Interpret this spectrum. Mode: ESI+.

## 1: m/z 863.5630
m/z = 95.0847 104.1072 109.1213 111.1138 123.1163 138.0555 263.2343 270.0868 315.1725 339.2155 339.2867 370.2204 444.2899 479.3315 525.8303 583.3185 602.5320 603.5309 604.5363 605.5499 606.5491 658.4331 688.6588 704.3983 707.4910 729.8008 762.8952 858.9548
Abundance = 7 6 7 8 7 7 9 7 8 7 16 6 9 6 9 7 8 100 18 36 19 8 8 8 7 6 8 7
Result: Probably PI 36:2, C45H83O13P, as [M+H]+. (p = 0.75). RT 6.9 min.
Fragment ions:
m/z 95.0847 C7H11+
m/z 123.1163 C9H15+
m/z 339.2155 C19H31O5+
m/z 339.2867 C21H39O3+
m/z 603.5309 C39H71O4+
m/z 605.5499 C39H73O4+

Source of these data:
Organism or sample type: Homo sapiens
Acquired on: maXis
Study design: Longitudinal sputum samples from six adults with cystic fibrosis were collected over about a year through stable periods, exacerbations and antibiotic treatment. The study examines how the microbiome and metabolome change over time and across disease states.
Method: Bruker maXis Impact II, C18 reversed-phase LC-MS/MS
Clinical group: cystic fibrosis
Material: sputum
Extract: ethyl acetate and methanol
Data set: Longitudinal CF Sputum Samples
MassIVE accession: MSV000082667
